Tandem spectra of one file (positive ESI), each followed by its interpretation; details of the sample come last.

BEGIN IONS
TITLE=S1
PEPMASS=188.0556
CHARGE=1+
68.050 30 C4H6N+ loss of C3H4O5
84.045 21 C4H6NO+ loss of C3H4O4
96.045 5 C5H6NO+ loss of C2H4O4
114.055 32 C5H8NO2+ loss of C2H2O3
142.050 100 C6H8NO3+ loss of CH2O2
170.045 7 C7H8NO4+ loss of H2O
188.055 4 precursor
END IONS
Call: [M+H]+ of C7H9NO5; best candidate, uncertain: 1-(carboxymethyl)-5-oxopyrrolidine-2-carboxylic acid, O=C(O)CN1C(=O)CCC1C(=O)O. It comes off at 715 s.
Ranked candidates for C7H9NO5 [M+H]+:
  1-(carboxymethyl)-5-oxopyrrolidine-2-carboxylic acid, O=C(O)CN1C(=O)CCC1C(=O)O 0.51
  O=C(O)C(=O)C1CNC(C(=O)O)C1 (in silico) 0.04
  not listed 0.45

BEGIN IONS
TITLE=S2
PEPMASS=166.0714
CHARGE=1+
58.933 9
68.083 8
70.948 10
73.975 10
74.082 9
103.039 100 C4H7O3+ loss of CH5NO2
107.873 13
117.002 7
120.081 60
149.045 14 C5H9O5+ loss of NH3
159.057 9
END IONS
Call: Ion formula probably C5H12NO5+. It comes off at 723 s.

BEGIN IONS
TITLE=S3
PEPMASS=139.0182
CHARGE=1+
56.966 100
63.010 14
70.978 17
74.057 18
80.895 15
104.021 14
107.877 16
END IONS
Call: Likely inorganic or metal-containing ion. It comes off at 663 s.

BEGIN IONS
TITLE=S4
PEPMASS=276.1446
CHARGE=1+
67.055 3 C5H7+
70.066 12 C4H8N+
71.050 2 C4H7O+
81.034 5 C5H5O+ loss of C7H17NO5
87.056 3
90.056 5 C3H8NO2+ loss of C9H14O4
95.050 2 C6H7O+ loss of C6H15NO5
97.029 1 C5H5O2+ loss of C7H17NO4
102.092 7 C5H12NO+ loss of C7H10O5
106.065 1 C7H8N+ loss of C5H14O6
108.082 2 C7H10N+ loss of C5H12O6
114.067 3
120.081 8 C8H10N+ loss of C4H12O6
132.077 5
134.097 5 C9H12N+ loss of C3H10O6
166.086 3 C9H12NO2+ loss of C3H10O4
170.056 3
186.087 2
240.123 5 C12H18NO4+ loss of 2 H2O
258.107 7
258.134 27 C12H20NO5+ loss of H2O
276.145 100 precursor
END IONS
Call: Ion formula probably C12H22NO6+. It comes off at 679 s.

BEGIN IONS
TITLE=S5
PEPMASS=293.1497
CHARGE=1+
87.045 43 C4H7O2+
92.050 2 C6H6N+
130.029 2
146.060 6 C9H8NO+ loss of C6H13NO3
146.117 3 C7H16NO2+ loss of C8H5NO2
148.039 25 C8H6NO2+ loss of C7H15NO2
234.076 14 C12H12NO4+ loss of C3H9N
293.150 100 precursor
END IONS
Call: Likely formula C15H21N2O4 ([M]+, ion C15H21N2O4+). It comes off at 736 s.
Ranked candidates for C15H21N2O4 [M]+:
  C[N+](C)(C)CCOC(=O)CC1(O)C(=O)Nc2ccccc21 (in silico) 0.23
  not listed 0.77

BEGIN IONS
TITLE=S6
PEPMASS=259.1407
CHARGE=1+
70.066 49 C4H8N+ loss of C6H11N3O4
74.061 10 C3H8NO+ loss of C7H11N3O3
105.111 4
114.067 13 C4H8N3O+ loss of C6H11NO3
116.071 17 C5H10NO2+ loss of C5H9N3O2
144.077 73 C5H10N3O2+ loss of C5H9NO2
259.140 100 precursor
END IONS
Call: Likely formula C10H18N4O4 ([M+H]+, ion C10H19N4O4+). It comes off at 675 s.
Ranked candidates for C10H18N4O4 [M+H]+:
  CC1(CO)NC(=NCCCC(N)C(=O)O)NC1=O 0.20
  NC(CCCN=C1NC(=O)C(CCO)N1)C(=O)O 0.08
  not listed 0.72

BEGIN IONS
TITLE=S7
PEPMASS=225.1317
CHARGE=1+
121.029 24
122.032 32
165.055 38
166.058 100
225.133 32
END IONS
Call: The ion is C12H18NO3+. The selected precursor is its M+1 isotope peak. It comes off at 658 s.

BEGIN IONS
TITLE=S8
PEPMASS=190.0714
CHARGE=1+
55.019 10 C3H3O+ loss of C4H9NO4
56.051 5 C3H6N+ loss of C4H6O5
70.066 8 C4H8N+ loss of C3H4O5
84.045 59 C4H6NO+ loss of C3H6O4
84.082 9 C5H10N+ loss of C2H2O5
90.056 6 C3H8NO2+ loss of C4H4O3
101.024 10 C4H5O3+ loss of C3H7NO2
102.055 13 C4H8NO2+ loss of C3H4O3
126.056 8 C6H8NO2+ loss of CH2O2 + H2O
130.050 100 C5H8NO3+ (*CC(NC(C)=O)C(=O)O)
144.066 6 C6H10NO3+ loss of CH2O2
148.060 24 C5H10NO4+ loss of C2H2O
154.050 33 C7H8NO3+ loss of 2 H2O
172.060 40 C7H10NO4+ loss of H2O
172.097 5
173.092 13
END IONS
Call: Likely N-acetyl-dl-glutamic acid, CC(=O)NC(CCC(=O)O)C(=O)O (C7H11NO5, [M+H]+). It comes off at 671 s.
Ranked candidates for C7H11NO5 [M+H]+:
  N-acetyl-dl-glutamic acid, CC(=O)NC(CCC(=O)O)C(=O)O 0.82
  not listed 0.18

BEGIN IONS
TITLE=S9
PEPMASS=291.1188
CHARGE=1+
83.061 24 C4H7N2+
84.082 8 C5H10N+
129.066 10 C5H9N2O2+ loss of C6H10O5
130.086 4 C6H12NO2+ loss of C5H7NO5
153.065 5 C7H9N2O2+ loss of C4H10O5
195.076 5 C9H11N2O3+ loss of C2H8O4
237.086 5 C11H13N2O4+ loss of 3 H2O
255.097 5 C11H15N2O5+ loss of 2 H2O
273.108 82 C11H17N2O6+ loss of H2O
291.119 100 precursor
END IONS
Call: Likely formula C11H18N2O7 ([M+H]+, ion C11H19N2O7+). It comes off at 733 s.

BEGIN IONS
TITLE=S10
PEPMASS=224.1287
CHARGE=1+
74.061 8 C3H8NO+ loss of C9H10O2
121.029 48 C7H5O2+ loss of C5H13NO
165.055 100 C9H9O3+ loss of C3H9N
224.130 23 precursor
END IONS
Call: Ion formula probably C12H18NO3+. It comes off at 732 s.

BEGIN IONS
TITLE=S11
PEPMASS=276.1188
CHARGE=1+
68.050 1 C4H6N+
70.066 3 C4H8N+
77.943 1
81.034 1 C5H5O+ loss of C5H13N3O5
84.045 1 C4H6NO+ loss of C6H12N2O5
84.081 2 C5H10N+ loss of C5H8N2O6
87.056 1 C3H7N2O+ loss of C7H11NO5
90.056 4 C3H8NO2+ loss of C7H10N2O4
97.029 2 C5H5O2+ loss of C5H13N3O4
114.066 1 C4H8N3O+ loss of C6H10O5
120.081 2 C8H10N+ loss of C2H8N2O6
132.077 4 C4H10N3O2+ loss of C6H8O4
134.097 1 C9H12N+ loss of CH6N2O6
144.066 1 C6H10NO3+ loss of C4H8N2O3
170.056 1 C6H8N3O3+ loss of C4H10O3
258.107 8
258.134 3
276.118 100 precursor
END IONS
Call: Ion formula probably C10H18N3O6+. It comes off at 695 s.

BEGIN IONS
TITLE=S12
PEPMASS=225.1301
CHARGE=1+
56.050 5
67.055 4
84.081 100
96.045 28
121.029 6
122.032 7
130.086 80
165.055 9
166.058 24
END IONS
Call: Formula: undetermined. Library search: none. The spectrum may be mixed. It comes off at 685 s.

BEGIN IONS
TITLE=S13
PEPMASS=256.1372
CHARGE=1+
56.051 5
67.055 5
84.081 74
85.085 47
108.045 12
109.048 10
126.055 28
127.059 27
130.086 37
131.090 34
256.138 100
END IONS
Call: The ion is C12H19N2O4+. Class: Carboxylic acids and derivatives. The selected precursor is its M+1 isotope peak. It comes off at 727 s.

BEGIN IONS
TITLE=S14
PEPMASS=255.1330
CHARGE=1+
56.050 5 C3H6N+ loss of C9H13NO4
67.055 4 C5H7+ loss of C7H12N2O4
84.081 86 C5H10N+ loss of C7H9NO4
108.045 9 C6H6NO+ loss of C6H13NO3
126.055 35 C6H8NO2+ loss of C6H11NO2
130.086 46 C6H12NO2+ loss of C6H7NO2
210.113 4 C11H16NO3+ loss of CH3NO
255.134 100 precursor
END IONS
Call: Likely formula C12H18N2O4 ([M+H]+, ion C12H19N2O4+). Class: Carboxylic acids and derivatives. It comes off at 711 s.
Ranked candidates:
  NC(CCCC[n+]1cc(O)cc(CO)c1)C(=O)O as [M]+ 0.12
  Pyridosine, Cc1cc(=O)c(O)cn1CCCCC(N)C(=O)O as [M+H]+ 0.10
  Cc1c(O)c(=O)ccn1CCCCC(N)C(=O)O as [M+H]+ 0.04
  not listed 0.74

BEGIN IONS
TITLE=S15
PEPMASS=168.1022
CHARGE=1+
107.050 100 C7H7O+ loss of C2H7NO
168.102 7 precursor
END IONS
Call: Ion formula probably C9H14NO2+. It comes off at 659 s.

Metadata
Organism: Homo sapiens
Mass spectrometer: Thermo Q Exactive HF hybrid Orbitrap
Preparation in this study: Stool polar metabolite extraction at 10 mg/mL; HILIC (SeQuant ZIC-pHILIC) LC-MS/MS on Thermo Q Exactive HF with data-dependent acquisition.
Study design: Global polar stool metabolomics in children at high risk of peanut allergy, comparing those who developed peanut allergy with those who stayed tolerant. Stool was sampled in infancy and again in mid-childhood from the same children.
Clinical group: not peanut allergic (tolerant)
Material: feces
Sample: chromatography: HILIC; SeQuant ZIC-pHILIC (150 x 2.1 mm,5um); allergic infant: Tolerant 8 yrs
Dataset: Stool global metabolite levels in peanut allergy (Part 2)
